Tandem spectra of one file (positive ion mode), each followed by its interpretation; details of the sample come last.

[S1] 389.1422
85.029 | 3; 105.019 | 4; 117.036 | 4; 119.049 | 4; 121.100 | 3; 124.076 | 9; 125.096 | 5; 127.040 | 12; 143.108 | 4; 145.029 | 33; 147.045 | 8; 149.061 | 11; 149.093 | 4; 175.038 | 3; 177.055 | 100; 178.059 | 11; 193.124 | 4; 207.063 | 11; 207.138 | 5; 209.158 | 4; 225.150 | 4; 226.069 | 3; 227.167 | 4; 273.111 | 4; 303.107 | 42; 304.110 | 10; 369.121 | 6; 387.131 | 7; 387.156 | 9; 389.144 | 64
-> Ion formula probably C15H26NaO10+. Retention time: 96 s.
Peak assignments: 389.144 precursor; 303.107 C13H19O8+ loss of C2H7NaO2; 207.138 C13H19O2+ loss of C2H7NaO8; 207.063 C9H12NaO4+ loss of C6H14O6; 177.055 C10H9O3+; 149.093 C8H14NaO+; 145.029 C9H5O2+; 127.040 C6H7O3+; 125.096 C8H13O+; 105.019 C3H5O4+

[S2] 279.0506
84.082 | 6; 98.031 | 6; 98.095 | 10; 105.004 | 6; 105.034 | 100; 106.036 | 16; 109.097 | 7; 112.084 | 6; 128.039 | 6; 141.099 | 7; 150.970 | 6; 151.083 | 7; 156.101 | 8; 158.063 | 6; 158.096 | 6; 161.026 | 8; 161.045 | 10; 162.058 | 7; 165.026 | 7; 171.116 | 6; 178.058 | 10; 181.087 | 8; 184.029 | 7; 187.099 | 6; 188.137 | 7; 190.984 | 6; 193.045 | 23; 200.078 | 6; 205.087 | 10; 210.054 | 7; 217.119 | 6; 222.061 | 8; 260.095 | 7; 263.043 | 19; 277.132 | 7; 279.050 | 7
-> Ion formula probably C13H11O7+. Retention time: 95 s.
Peak assignments: 279.050 precursor; 105.034 C7H5O+ loss of C6H6O6

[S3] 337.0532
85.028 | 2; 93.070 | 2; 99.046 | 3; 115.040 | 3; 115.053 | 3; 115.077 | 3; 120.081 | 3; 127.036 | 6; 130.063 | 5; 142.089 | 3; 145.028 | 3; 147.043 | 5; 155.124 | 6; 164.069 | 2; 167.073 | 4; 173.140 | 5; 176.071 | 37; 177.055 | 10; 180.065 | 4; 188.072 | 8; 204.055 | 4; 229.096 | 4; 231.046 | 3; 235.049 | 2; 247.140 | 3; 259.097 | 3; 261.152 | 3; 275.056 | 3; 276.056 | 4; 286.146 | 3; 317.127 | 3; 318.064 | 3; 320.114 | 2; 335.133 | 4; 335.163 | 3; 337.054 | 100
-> Fragments with one fitting formula: 120.081 C8H10N+, 115.040 C5H7O3+, 93.070 C7H9+, 85.028 C4H5O2+. No confident formula. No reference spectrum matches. Retention time: 91 s.

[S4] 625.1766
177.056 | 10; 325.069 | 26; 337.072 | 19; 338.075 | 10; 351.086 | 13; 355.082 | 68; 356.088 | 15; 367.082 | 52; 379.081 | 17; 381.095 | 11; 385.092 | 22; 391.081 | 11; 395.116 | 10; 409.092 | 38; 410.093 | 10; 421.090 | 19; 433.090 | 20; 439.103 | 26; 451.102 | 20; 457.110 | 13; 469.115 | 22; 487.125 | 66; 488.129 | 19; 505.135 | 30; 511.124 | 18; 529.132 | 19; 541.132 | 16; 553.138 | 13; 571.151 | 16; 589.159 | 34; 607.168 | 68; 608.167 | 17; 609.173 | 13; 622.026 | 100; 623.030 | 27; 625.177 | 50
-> Ion formula C28H33O16+; adduct and structure open. Retention time: 98 s.

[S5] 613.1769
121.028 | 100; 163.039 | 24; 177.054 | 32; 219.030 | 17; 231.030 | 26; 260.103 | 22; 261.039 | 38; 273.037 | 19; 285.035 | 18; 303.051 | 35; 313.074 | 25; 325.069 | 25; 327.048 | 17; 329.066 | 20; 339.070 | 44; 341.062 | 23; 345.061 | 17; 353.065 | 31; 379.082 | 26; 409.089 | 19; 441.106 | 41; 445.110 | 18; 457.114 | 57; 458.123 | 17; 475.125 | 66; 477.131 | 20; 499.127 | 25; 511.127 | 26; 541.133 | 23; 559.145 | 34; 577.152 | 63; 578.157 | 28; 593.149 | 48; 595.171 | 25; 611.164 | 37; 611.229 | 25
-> Ion formula C27H33O16+; adduct and structure open. This scan alone may not settle the call. Retention time: 93 s.

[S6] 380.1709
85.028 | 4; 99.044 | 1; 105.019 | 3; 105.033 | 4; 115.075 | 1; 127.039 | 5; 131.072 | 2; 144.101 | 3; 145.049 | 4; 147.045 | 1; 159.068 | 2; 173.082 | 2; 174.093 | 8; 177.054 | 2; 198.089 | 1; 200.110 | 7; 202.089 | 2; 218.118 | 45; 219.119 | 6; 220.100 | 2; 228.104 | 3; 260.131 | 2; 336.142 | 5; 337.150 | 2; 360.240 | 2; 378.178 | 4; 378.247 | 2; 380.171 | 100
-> Likely formula C19H25NO7 ([M+H]+, ion C19H26NO7+). This scan alone may not settle the call. Retention time: 94 s.
Peak assignments: 380.171 precursor; 218.118 C13H16NO2+ loss of C6H10O5; 145.049 C6H9O4+; 127.039 C6H7O3+; 105.033 C7H5O+; 105.019 C3H5O4+; 85.028 C4H5O2+

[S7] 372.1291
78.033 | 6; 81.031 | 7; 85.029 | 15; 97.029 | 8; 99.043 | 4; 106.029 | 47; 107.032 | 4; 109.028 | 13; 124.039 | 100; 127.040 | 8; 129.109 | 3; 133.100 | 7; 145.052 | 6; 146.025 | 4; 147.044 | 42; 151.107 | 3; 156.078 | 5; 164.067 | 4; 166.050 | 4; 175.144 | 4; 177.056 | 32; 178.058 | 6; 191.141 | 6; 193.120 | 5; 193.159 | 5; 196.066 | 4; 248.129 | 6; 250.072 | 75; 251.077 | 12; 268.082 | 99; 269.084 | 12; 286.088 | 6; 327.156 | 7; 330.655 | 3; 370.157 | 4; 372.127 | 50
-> Fragments with one fitting formula: 124.039 C6H6NO2+, 109.028 C6H5O2+, 97.029 C5H5O2+, 85.029 C4H5O2+, 78.033 C5H4N+. No confident formula. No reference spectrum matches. Retention time: 97 s.

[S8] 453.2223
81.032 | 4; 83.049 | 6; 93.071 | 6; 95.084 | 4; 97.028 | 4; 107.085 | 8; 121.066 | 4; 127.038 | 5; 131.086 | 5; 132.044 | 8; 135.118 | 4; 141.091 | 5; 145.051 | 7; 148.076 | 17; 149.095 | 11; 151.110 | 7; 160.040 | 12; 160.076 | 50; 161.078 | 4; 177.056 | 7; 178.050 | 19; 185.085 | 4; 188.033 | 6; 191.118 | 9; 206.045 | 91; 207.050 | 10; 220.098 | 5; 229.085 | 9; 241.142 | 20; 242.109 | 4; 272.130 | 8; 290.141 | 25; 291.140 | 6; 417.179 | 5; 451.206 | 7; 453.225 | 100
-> Fragments with one fitting formula: 141.091 C8H13O2+, 131.086 C10H11+, 83.049 C5H7O+. No confident formula. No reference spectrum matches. Retention time: 92 s.

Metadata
Sample origin: Citrus sinensis
Mass spectrometer: maXis 4G
Preparation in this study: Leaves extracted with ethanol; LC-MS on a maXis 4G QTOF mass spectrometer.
Material: leaf
Method: maXis 4G LC-MS
Extract: ethanol
Dataset: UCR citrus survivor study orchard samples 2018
